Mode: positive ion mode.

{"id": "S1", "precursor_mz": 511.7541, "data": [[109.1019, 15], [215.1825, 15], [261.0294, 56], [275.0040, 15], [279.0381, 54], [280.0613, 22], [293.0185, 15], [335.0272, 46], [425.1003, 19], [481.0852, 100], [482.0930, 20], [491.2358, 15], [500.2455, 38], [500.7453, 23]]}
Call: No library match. Formula: undetermined. Retention 5.4 min.

{"id": "S2", "precursor_mz": 408.3109, "data": [[157.1008, 20, "C12H13+"], [185.1329, 26, "C14H17+"], [199.1481, 30, "C15H19+"], [209.1320, 39, "C16H17+"], [211.1477, 21, "C16H19+"], [213.1641, 44, "C16H21+"], [225.1658, 24], [227.1433, 43], [227.1782, 21], [319.2429, 50, "C24H31+"], [337.2544, 100], [338.2580, 24], [354.2788, 99, "C24H36NO+"], [355.2809, 22]]}
Call: C24H42NO4+; most likely C24H41NO4 as [M+H]+. No structure assigned. Class: Steroids and steroid derivatives. Retention 4.9 min.
Chance of each structure for C24H41NO4 [M+H]+: CC(CCC(N)=O)C1CCC2C3C(O)CC4CC(O)CCC4(C)C3CC(O)C12C (45%); CC(CCC(=O)O)C1CCC2C3C(O)CC4CC(N)CCC4(C)C3CC(O)C12C (5%); other (50%)

{"id": "S3", "precursor_mz": 797.4681, "data": [[141.0180, 44, "C6H5O4+"], [159.0285, 13, "C6H7O5+"], [163.0600, 26, "C6H11O5+"], [177.1631, 11, "C13H21+"], [203.1794, 24, "C15H23+"], [217.1951, 17, "C16H25+"], [221.1906, 12, "C15H25O+"], [247.2051, 11, "C17H27O+"], [405.3524, 16, "C30H45+"], [423.3619, 100, "C30H47O+"], [424.3659, 34], [441.3724, 80, "C30H49O2+"], [442.3765, 27], [599.3942, 12, "C36H55O7+"]]}
Call: [M+H]+ of C42H68O14; a weak lead is Soyasaponin III, CC1(C)CC(O)C2(C)CCC3(C)C(=CCC4C5(C)CCC(OC6OC(C(=O)O)C(O)C(O)C6OC6OC(CO)C(O)C(O)C6O)C(C)(CO)C5CCC43C)C2C1 or something close to it. Retention 5.5 min.
Chance of each structure for C42H68O14 [M+H]+: Soyasaponin III, CC1(C)CC(O)C2(C)CCC3(C)C(=CCC4C5(C)CCC(OC6OC(C(=O)O)C(O)C(O)C6OC6OC(CO)C(O)C(O)C6O)C(C)(CO)C5CCC43C)C2C1 (69%); CC1(C)CC2C3=CCC4C5(C)CCC(OC6OC(C(=O)O)C(O)C(O)C6OC6OC(CO)C(O)C(O)C6O)C(C)(CO)C5CCC4(C)C3(C)CCC2(C)CC1O (7%); other (24%)

{"id": "S4", "precursor_mz": 809.3237, "data": [[241.1322, 7, "C15H17N2O+"], [299.1404, 49, "C20H17N3+•"], [300.1432, 9], [329.1525, 7, "C23H21O2+"], [383.1628, 6, "C26H23O3+"], [441.1685, 8], [443.1844, 18], [461.1921, 42, "C23H29N2O8+"], [462.1936, 11], [515.2297, 6, "C29H31N4O5+"], [603.2236, 8, "C34H35O10+"], [647.2723, 41, "C34H39N4O9+"], [648.2750, 16], [809.3234, 100, "precursor"]]}
Call: Tentative composition C40H49N4O14+. Retention 5.1 min.

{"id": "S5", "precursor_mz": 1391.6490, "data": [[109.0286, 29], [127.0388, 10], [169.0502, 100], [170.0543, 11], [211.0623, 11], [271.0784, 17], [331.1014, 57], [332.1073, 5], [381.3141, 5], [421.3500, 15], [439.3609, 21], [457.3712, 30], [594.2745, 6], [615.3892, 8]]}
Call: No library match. Formula: undetermined. Low-mass fragments fit 127.0388 C6H7O3+, 109.0286 C6H5O2+. Retention 5.1 min.

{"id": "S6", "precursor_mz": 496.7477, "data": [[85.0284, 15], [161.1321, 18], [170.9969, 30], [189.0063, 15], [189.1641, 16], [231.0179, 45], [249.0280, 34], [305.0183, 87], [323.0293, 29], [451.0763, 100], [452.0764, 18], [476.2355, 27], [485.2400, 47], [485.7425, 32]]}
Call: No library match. Formula: undetermined. Low-mass fragments fit 161.1321 C12H17+, 85.0284 C4H5O2+. Retention 5.5 min.

{"id": "S7", "precursor_mz": 1069.5579, "data": [[127.0389, 10, "C6H7O3+"], [129.0544, 6, "C6H9O3+"], [141.0179, 7, "C6H5O4+"], [145.0494, 27, "C6H9O4+"], [147.0651, 8, "C6H11O4+"], [203.1793, 7, "C15H23+"], [217.1950, 11, "C16H25+"], [405.3524, 24, "C30H45+"], [406.3555, 6], [423.3626, 100, "C30H47O+"], [424.3657, 31], [567.4047, 12], [581.3827, 6], [599.3953, 8, "C36H55O7+"]]}
Call: [M+H]+ of C54H84O21; probably Soyasaponin bg, CC1=C(O)C(=O)CC(OC2CC(C)(C)CC3C4=CCC5C6(C)CCC(OC7OC(C(=O)O)C(O)C(O)C7OC7OC(CO)C(O)C(O)C7OC7OC(C)C(O)C(O)C7O)C(C)(CO)C6CCC5(C)C4(C)CCC23C)O1 or a near isomer. Retention 5.7 min.
Chance of each structure for C54H84O21 [M+H]+: Soyasaponin bg, CC1=C(O)C(=O)CC(OC2CC(C)(C)CC3C4=CCC5C6(C)CCC(OC7OC(C(=O)O)C(O)C(O)C7OC7OC(CO)C(O)C(O)C7OC7OC(C)C(O)C(O)C7O)C(C)(CO)C6CCC5(C)C4(C)CCC23C)O1 (72%); other (28%)

{"id": "S8", "precursor_mz": 819.4503, "data": [[343.0685, 4], [361.0762, 20, "C14H17O11+"], [362.0810, 4], [819.4489, 100, "precursor"]]}
Call: [M+Na]+ of C42H68O14; a weak lead is Soyasaponin III, CC1(C)CC(O)C2(C)CCC3(C)C(=CCC4C5(C)CCC(OC6OC(C(=O)O)C(O)C(O)C6OC6OC(CO)C(O)C(O)C6O)C(C)(CO)C5CCC43C)C2C1 or something close to it. Class: Prenol lipids. Retention 5.5 min.
Chance of each structure for C42H68O14 [M+Na]+: Soyasaponin III, CC1(C)CC(O)C2(C)CCC3(C)C(=CCC4C5(C)CCC(OC6OC(C(=O)O)C(O)C(O)C6OC6OC(CO)C(O)C(O)C6O)C(C)(CO)C5CCC43C)C2C1 (58%); CC1(C)CC2C3=CCC4C5(C)CCC(OC6OC(C(=O)O)C(O)C(O)C6OC6OC(CO)C(O)C(O)C6O)C(C)(CO)C5CCC4(C)C3(C)CCC2(C)CC1O (6%); CC1(C)CCC2(CO)C(O)CC3(C)C(=CCC4C5(C)CCC(OC6OC(C(=O)O)C(O)C(O)C6OC6OC(CO)C(O)C(O)C6O)C(C)(C)C5CCC43C)C2C1 (6%); other (30%)

{"id": "S9", "precursor_mz": 979.4873, "data": [[163.0580, 3], [201.1666, 2], [299.0711, 2, "C20H11O3+"], [439.3514, 4], [440.3567, 2], [445.1364, 2], [457.3741, 2], [458.3671, 2], [507.0884, 2], [507.1318, 12], [508.1430, 3], [509.1496, 2], [979.4878, 100, "precursor"]]}
Call: Tentative composition C48H76NaO19+. This scan alone may not settle the call. Retention 4.8 min.
Chance of each structure for C48H76O19 [M+Na]+: CC1OC(OC2C(OC3C(OC4CCC5(C)C(CCC6(C)C5C(=O)C=C5C7CC(C)(C)CC(O)C7(C)CCC56C)C4(C)CO)OC(C(=O)O)C(O)C3O)OC(CO)C(O)C2O)C(O)C(O)C1O (8%); CC1OC(OC2C(OC3C(OC4CCC5(C)C(CCC6(C)C5CC=C5C7CC(C)(C)CC(O)C7(C)C(=O)CC56CO)C4(C)C)OC(C(=O)O)C(O)C3O)OC(CO)C(O)C2O)C(O)C(O)C1O (4%); other (88%)

{"id": "S10", "precursor_mz": 633.4016, "data": [[135.1164, 6, "C10H15+"], [149.1328, 6, "C11H17+"], [163.1486, 6, "C12H19+"], [189.1642, 18, "C14H21+"], [191.1797, 100, "C14H23+"], [192.1822, 14], [203.1795, 63, "C15H23+"], [204.1833, 11], [205.1962, 14], [217.1956, 6, "C16H25+"], [235.1691, 6, "C15H23O2+"], [249.1848, 33, "C16H25O2+"], [439.3577, 39, "C30H47O2+"], [440.3605, 14]]}
Call: [M+H]+ of C36H56O9; probably Calenduloside E, CC1(C)CCC2(C(=O)O)CCC3(C)C(=CCC4C5(C)CCC(OC6OC(C(=O)O)C(O)C(O)C6O)C(C)(C)C5CCC43C)C2C1 or a near isomer. Class: Prenol lipids. Retention 5.1 min.
Chance of each structure for C36H56O9 [M+H]+: Calenduloside E, CC1(C)CCC2(C(=O)O)CCC3(C)C(=CCC4C5(C)CCC(OC6OC(C(=O)O)C(O)C(O)C6O)C(C)(C)C5CCC43C)C2C1 (79%); CC1CCC2(C(=O)O)CCC3(C)C(=CCC4C5(C)CCC(OC(=O)C(O)C(O)C(O)C(O)C=O)C(C)(C)C5CCC43C)C2C1C (4%); other (17%)

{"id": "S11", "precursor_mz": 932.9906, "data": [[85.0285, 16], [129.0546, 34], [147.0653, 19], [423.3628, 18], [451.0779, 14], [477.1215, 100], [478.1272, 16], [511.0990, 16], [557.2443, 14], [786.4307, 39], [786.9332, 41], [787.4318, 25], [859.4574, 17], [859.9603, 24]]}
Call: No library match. Formula: undetermined. Mass differences fit C6H10O4 to 786.9332. Low-mass fragments fit 129.0546 C6H9O3+, 85.0285 C4H5O2+. Retention 5.5 min.

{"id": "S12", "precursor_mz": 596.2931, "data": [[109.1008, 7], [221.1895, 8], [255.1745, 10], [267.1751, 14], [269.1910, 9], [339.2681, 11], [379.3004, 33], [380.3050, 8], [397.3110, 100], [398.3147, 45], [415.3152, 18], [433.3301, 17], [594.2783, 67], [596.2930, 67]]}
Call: Tentative composition C26H46NO14+. This scan alone may not settle the call. Retention 5.3 min.

{"id": "S13", "precursor_mz": 538.2510, "data": [[159.1143, 1], [241.1291, 2], [361.2376, 3], [502.2284, 13, "C30H30F2N3O2+"], [503.2362, 3, "C30H31F2N3O2+•"], [520.2418, 21, "C30H32F2N3O3+"], [521.2432, 7], [522.2495, 2], [536.2343, 9], [538.2511, 100, "precursor"]]}
Call: Tentative composition C30H34F2N3O4+. This scan alone may not settle the call. Retention 5.1 min.
Chance of each structure for C30H33F2N3O4 [M+H]+: CC(C)(O)c1ccc(CN2CCC(c3ccc4ncc(C5CCC(=O)NC5=O)cc4c3F)C(C)(O)C2)cc1F (23%); Cc1cccc(C(F)F)c1Oc1ccc(C(C)(C)O)cc1-c1cn(C)c(=O)c2[nH]c(C(=O)NC(C)(C)C)cc12 (5%); other (72%)

{"id": "S14", "precursor_mz": 447.3105, "data": [[97.0651, 18, "C6H9O+"], [145.1016, 17, "C11H13+"], [157.1023, 14], [173.1329, 13, "C13H17+"], [227.1439, 19, "C16H19O+"], [241.1593, 18, "C17H21O+"], [267.1736, 30], [268.1819, 39, "C19H24O+•"], [269.1873, 17], [365.2869, 23], [393.2814, 59], [394.2822, 14], [411.2899, 100, "C27H39O3+"], [412.2921, 36]]}
Call: [M+H]+ of C27H42O5; best candidate, uncertain: 7alpha,12alpha-dihydroxy-3-oxocholest-4-en-27-oic acid, CC(CCCC(C)C1CCC2C3C(O)CC4=CC(=O)CCC4(C)C3CC(O)C12C)C(=O)O. Class: Steroids and steroid derivatives. Retention 5.2 min.
Chance of each structure for C27H42O5 [M+H]+: 7alpha,12alpha-dihydroxy-3-oxocholest-4-en-27-oic acid, CC(CCCC(C)C1CCC2C3C(O)CC4=CC(=O)CCC4(C)C3CC(O)C12C)C(=O)O (69%); CC(CCC(=O)C(C)(C)O)C1CCC2C3C(O)CC4=CC(=O)CCC4(C)C3CC(O)C12C (5%); other (26%)

{"id": "S15", "precursor_mz": 817.4363, "data": [[185.0408, 7], [199.0237, 5, "C8H7O6+"], [205.1923, 7], [206.1975, 4], [217.0311, 10, "C6H10NaO7+"], [439.3510, 5], [440.3633, 5], [623.3946, 26], [624.3973, 9], [641.4027, 33, "C36H58NaO8+"], [642.4063, 17], [643.4155, 5, "C36H60NaO8+"], [655.3903, 5, "C31H59O14+"], [817.4338, 100, "precursor"]]}
Call: [M+Na]+ of C42H66O14; probably Wedelin, CC1(C)CCC2(C(=O)OC3OC(CO)C(O)C(O)C3O)CCC3(C)C(=CCC4C5(C)CCC(OC6OC(C(=O)O)C(O)C(O)C6O)C(C)(C)C5CCC43C)C2C1 or a near isomer. Retention 5.1 min.
Chance of each structure for C42H66O14 [M+Na]+: Wedelin, CC1(C)CCC2(C(=O)OC3OC(CO)C(O)C(O)C3O)CCC3(C)C(=CCC4C5(C)CCC(OC6OC(C(=O)O)C(O)C(O)C6O)C(C)(C)C5CCC43C)C2C1 (21%); CC1CCC2(C(=O)OC3OC(CO)C(O)C(O)C3O)CCC3(C)C(=CCC4C5(C)CCC(OC6OC(C(=O)O)C(O)C(O)C6O)C(C)(C)C5CCC43C)C2C1C (7%); CC1(C(=O)OC2OC(CO)C(O)C(O)C2O)CCC2(C)CCC3(C)C(=CCC4C5(C)CCC(OC6OC(C(=O)O)C(O)C(O)C6O)C(C)(C)C5CCC43C)C2C1 (3%); other (69%)

{"id": "S16", "precursor_mz": 1015.5474, "data": [[141.0187, 8, "C6H5O4+"], [147.0648, 5, "C6H11O4+"], [159.0285, 5, "C6H7O5+"], [203.1801, 6, "C15H23+"], [217.1949, 6, "C16H25+"], [405.3523, 25, "C30H45+"], [406.3543, 6], [423.3628, 100, "C30H47O+"], [424.3662, 30], [425.3680, 5], [511.3776, 8, "C33H51O4+"], [581.3835, 8, "C36H53O6+"], [582.3908, 5], [599.3947, 9, "C36H55O7+"]]}
Call: C51H83O20+; most likely C51H82O20 as [M+H]+. No structure assigned. Retention 5.5 min.

{"id": "S17", "precursor_mz": 352.0421, "data": [[85.0293, 48, "C4H5O2+"], [115.0320, 100, "C4H7N2S+ (*Nc1ncc(C)s1)"], [116.0368, 10], [139.0101, 6], [141.0115, 86, "C5H5N2OS+ (*C(=O)Nc1ncc(C)s1)"], [142.0182, 5], [144.1019, 7], [151.1480, 5], [153.0026, 6]]}
Call: [M+H]+ of C14H13N3O4S2, probably Meloxicam, Cc1cnc(NC(=O)C2=C(O)c3ccccc3S(=O)(=O)N2C)s1. Class: Benzothiazines. Retention 5.2 min.
Chance of each structure for C14H13N3O4S2 [M+H]+: Meloxicam, Cc1cnc(NC(=O)C2=C(O)c3ccccc3S(=O)(=O)N2C)s1 (83%); CN1C(C(=O)N=c2sccn2C)=C(O)c2ccccc2S1(=O)=O (in silico) (3%); other (14%)

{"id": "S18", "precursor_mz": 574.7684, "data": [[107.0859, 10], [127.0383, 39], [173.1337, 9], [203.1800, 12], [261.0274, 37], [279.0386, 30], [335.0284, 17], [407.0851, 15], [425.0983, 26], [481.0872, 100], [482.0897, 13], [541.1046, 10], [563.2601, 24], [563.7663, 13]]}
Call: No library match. Formula: undetermined. Low-mass fragments fit 107.0859 C8H11+. Retention 5.7 min.

{"id": "S19", "precursor_mz": 1085.5532, "data": [[127.0390, 13, "C6H7O3+"], [141.0185, 10, "C6H5O4+"], [145.0492, 38, "C6H9O4+"], [163.0605, 15, "C6H11O5+"], [189.1631, 7, "C14H21+"], [201.1647, 6], [203.1786, 6, "C15H23+"], [217.1949, 11, "C16H25+"], [405.3515, 21, "C30H45+"], [406.3559, 9], [423.3625, 100, "C30H47O+"], [424.3661, 27], [567.4064, 12], [599.3907, 9]]}
Call: [M+H]+ of C54H84O22; a weak lead is CC1=C(O)C(=O)CC(OC2CC(C)(C)CC3C4=CCC5C6(C)CCC(OC7OC(C(=O)O)C(O)C(O)C7OC7OC(CO)C(O)C(O)C7OC7OC(CO)C(O)C(O)C7O)C(C)(CO)C6CCC5(C)C4(C)CCC23C)O1 or something close to it. Class: Prenol lipids. Retention 5.6 min.
Chance of each structure for C54H84O22 [M+H]+: CC1=C(O)C(=O)CC(OC2CC(C)(C)CC3C4=CCC5C6(C)CCC(OC7OC(C(=O)O)C(O)C(O)C7OC7OC(CO)C(O)C(O)C7OC7OC(CO)C(O)C(O)C7O)C(C)(CO)C6CCC5(C)C4(C)CCC23C)O1 (70%); CC1=C(O)C(=O)CC(OC23CCC(C)(C)CC2C2=CCC4C5(C)CCC(OC6OC(C(=O)O)C(O)C(O)C6OC6OC(CO)C(O)C(O)C6OC6OC(CO)C(O)C(O)C6O)C(C)(CO)C5CCC4(C)C2(C)CC3C)O1 (7%); other (23%)

{"id": "S20", "precursor_mz": 331.1026, "data": [[81.0335, 14, "C5H5O+"], [85.0289, 28, "C4H5O2+"], [97.0281, 13, "C5H5O2+"], [109.0287, 100, "C6H5O2+"], [110.0322, 7], [127.0393, 92, "C6H7O3+"], [128.0427, 5], [139.0371, 5], [149.0571, 5], [169.0504, 9, "C8H9O4+"], [227.1160, 6], [241.1333, 5], [285.1627, 8], [313.1537, 7]]}
Call: Tentative composition C14H19O9+. This scan alone may not settle the call. Retention 5.0 min.

{"id": "S21", "precursor_mz": 1275.6018, "data": [[109.0287, 38, "C6H5O2+"], [127.0389, 7, "C6H7O3+"], [141.0184, 6, "C6H5O4+"], [163.0592, 6, "C6H11O5+"], [169.0496, 100, "C8H9O4+"], [170.0530, 9], [211.0590, 6, "C10H11O5+"], [271.0803, 19, "C12H15O7+"], [331.1019, 54, "C14H19O9+"], [332.1052, 7], [421.3481, 12, "C30H45O+"], [439.3603, 18], [440.3614, 5], [457.3687, 9, "C30H49O3+"]]}
Call: [M+H]+ of C61H94O28; probably Soyasaponin Af, CC(=O)OCC1OC(OC2C(O)COC(OC3C(O)C(C)(C)CC4C5=CCC6C7(C)CCC(OC8OC(C(=O)O)C(O)C(O)C8OC8OC(CO)C(O)C(O)C8O)C(C)(CO)C7CCC6(C)C5(C)CCC43C)C2O)C(OC(C)=O)C(OC(C)=O)C1OC(C)=O or a near isomer. Class: Organooxygen compounds. Retention 5.2 min.
Chance of each structure for C61H94O28 [M+H]+: Soyasaponin Af, CC(=O)OCC1OC(OC2C(O)COC(OC3C(O)C(C)(C)CC4C5=CCC6C7(C)CCC(OC8OC(C(=O)O)C(O)C(O)C8OC8OC(CO)C(O)C(O)C8O)C(C)(CO)C7CCC6(C)C5(C)CCC43C)C2O)C(OC(C)=O)C(OC(C)=O)C1OC(C)=O (78%); other (22%)

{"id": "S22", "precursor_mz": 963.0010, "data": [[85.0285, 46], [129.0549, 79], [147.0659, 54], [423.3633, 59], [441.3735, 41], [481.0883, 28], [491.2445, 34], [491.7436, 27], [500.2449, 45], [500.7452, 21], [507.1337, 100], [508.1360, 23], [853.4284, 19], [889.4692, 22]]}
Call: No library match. Formula: undetermined. Low-mass fragments fit 129.0549 C6H9O3+, 85.0285 C4H5O2+. Retention 5.4 min.

{"id": "S23", "precursor_mz": 1091.5389, "data": [[85.0290, 2, "C4H5O2+"], [101.0239, 2, "C4H5O3+"], [127.0390, 4, "C6H7O3+"], [129.0518, 2, "C4H10NaO3+"], [145.0503, 11, "C6H9O4+"], [147.0644, 3, "C6H11O4+"], [423.3630, 8, "C30H47O+"], [445.1326, 2], [507.1335, 14], [508.1377, 2], [963.4605, 3, "C49H71O19+"], [964.4725, 2], [981.4742, 2], [1091.5399, 100, "precursor"]]}
Call: [M+Na]+ of C54H84O21; probably Soyasaponin bg, CC1=C(O)C(=O)CC(OC2CC(C)(C)CC3C4=CCC5C6(C)CCC(OC7OC(C(=O)O)C(O)C(O)C7OC7OC(CO)C(O)C(O)C7OC7OC(C)C(O)C(O)C7O)C(C)(CO)C6CCC5(C)C4(C)CCC23C)O1 or a near isomer. Class: Prenol lipids. Retention 5.7 min.
Chance of each structure for C54H84O21 [M+Na]+: Soyasaponin bg, CC1=C(O)C(=O)CC(OC2CC(C)(C)CC3C4=CCC5C6(C)CCC(OC7OC(C(=O)O)C(O)C(O)C7OC7OC(CO)C(O)C(O)C7OC7OC(C)C(O)C(O)C7O)C(C)(CO)C6CCC5(C)C4(C)CCC23C)O1 (78%); other (22%)

{"id": "S24", "precursor_mz": 767.4572, "data": [[141.0181, 40, "C6H5O4+"], [159.0286, 12, "C6H7O5+"], [163.1483, 12, "C12H19+"], [203.1794, 29, "C15H23+"], [217.1946, 20, "C16H25+"], [221.1897, 13, "C15H25O+"], [233.1906, 14, "C16H25O+"], [247.2055, 14, "C17H27O+"], [405.3522, 15, "C30H45+"], [423.3629, 100, "C30H47O+"], [424.3647, 39], [441.3718, 90, "C30H49O2+"], [442.3766, 30], [599.3932, 15, "C36H55O7+"]]}
Call: [M+H]+ of C41H66O13; probably Soyasaponin IV, CC1(C)CC(O)C2(C)CCC3(C)C(=CCC4C5(C)CCC(OC6OC(C(=O)O)C(O)C(O)C6OC6OCC(O)C(O)C6O)C(C)(CO)C5CCC43C)C2C1 or a near isomer. Retention 5.6 min.
Chance of each structure for C41H66O13 [M+H]+: Soyasaponin IV, CC1(C)CC(O)C2(C)CCC3(C)C(=CCC4C5(C)CCC(OC6OC(C(=O)O)C(O)C(O)C6OC6OCC(O)C(O)C6O)C(C)(CO)C5CCC43C)C2C1 (31%); CC1(C)CC(O)C2(C)CCC3(C)C(=CCC4C5(C)CCC(OC6OC(C(=O)O)C(O)C(O)C6OC6OC(CO)C(O)C6O)C(C)(CO)C5CCC43C)C2C1 (5%); other (64%)

{"id": "S25", "precursor_mz": 789.4387, "data": [[239.0569, 1], [313.0534, 4, "C11H14NaO9+"], [331.0632, 32, "C11H16NaO10+"], [332.0664, 4], [333.0690, 1], [481.3634, 3, "C30H50NaO3+"], [482.3696, 1], [632.3961, 1], [632.8978, 1], [789.4396, 100, "precursor"]]}
Call: [M+Na]+ of C41H66O13; probably Soyasaponin IV, CC1(C)CC(O)C2(C)CCC3(C)C(=CCC4C5(C)CCC(OC6OC(C(=O)O)C(O)C(O)C6OC6OCC(O)C(O)C6O)C(C)(CO)C5CCC43C)C2C1 or a near isomer. Retention 5.6 min.
Chance of each structure for C41H66O13 [M+Na]+: Soyasaponin IV, CC1(C)CC(O)C2(C)CCC3(C)C(=CCC4C5(C)CCC(OC6OC(C(=O)O)C(O)C(O)C6OC6OCC(O)C(O)C6O)C(C)(CO)C5CCC43C)C2C1 (23%); other (77%)

{"id": "S26", "precursor_mz": 1379.6536, "data": [[109.0279, 41, "C6H5O2+"], [127.0371, 8], [139.0399, 8], [147.0636, 8], [169.0497, 100, "C8H9O4+"], [229.0706, 40, "C10H13O6+"], [289.0906, 42, "C12H17O8+"], [421.1310, 7], [421.3468, 29, "C30H45O+"], [422.3481, 10], [439.3563, 47, "C30H47O2+"], [440.3557, 11], [457.3675, 37, "C30H49O3+"], [458.3692, 13]]}
Call: Tentative composition C65H103O31+. Retention 4.8 min.

{"id": "S27", "precursor_mz": 565.3525, "data": [[85.0288, 13, "C4H5O2+"], [126.0217, 25, "C2H8NO3S+"], [144.1027, 10, "C7H14NO2+"], [251.2373, 7, "C17H31O+"], [279.2314, 7, "C18H31O2+"], [297.2449, 6], [315.2515, 21, "C18H35O4+"], [381.2640, 8, "C22H37O5+"], [386.2377, 13], [404.2512, 6], [439.3519, 15, "C25H47N2O4+"], [440.3389, 66], [441.3398, 22], [565.3519, 100, "precursor"]]}
Call: C27H53N2O8S+; most likely C27H52N2O8S as [M+H]+. No structure assigned. Class: Fatty Acyls. Retention 5.2 min.
Chance of each structure for C27H52N2O8S [M+H]+: C[N+](C)(C)CC(CC(=O)[O-])OC(=O)CCCCCCCCCCCCCCCCC(=O)NCCS(=O)(=O)O (in silico) (22%); other (78%)

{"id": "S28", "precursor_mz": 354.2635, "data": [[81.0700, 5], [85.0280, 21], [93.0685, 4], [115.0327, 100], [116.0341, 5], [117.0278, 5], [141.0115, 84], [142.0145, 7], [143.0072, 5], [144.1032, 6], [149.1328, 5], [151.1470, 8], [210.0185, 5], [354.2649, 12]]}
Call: Composition C20H36NO4+; not identified further. This scan alone may not settle the call. Much of the strong signal is not assigned to this ion. Retention 5.2 min.

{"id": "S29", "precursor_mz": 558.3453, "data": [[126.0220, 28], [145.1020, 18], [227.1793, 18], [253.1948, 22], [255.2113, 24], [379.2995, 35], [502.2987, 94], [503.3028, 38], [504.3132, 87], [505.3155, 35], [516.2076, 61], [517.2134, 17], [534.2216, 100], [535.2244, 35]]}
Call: C29H52NO7S+; most likely C29H51NO7S as [M+H]+. No structure assigned. Retention 5.2 min.

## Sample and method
Organism: Acinonyx jubatus
Acquired on: maXis
Study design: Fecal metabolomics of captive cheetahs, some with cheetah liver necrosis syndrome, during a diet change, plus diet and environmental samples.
Material: feces
Treatment: Special Beef diet
Health: healthy
Title: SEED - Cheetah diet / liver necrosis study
Tags: cheetah, liver, diet, food, fecal
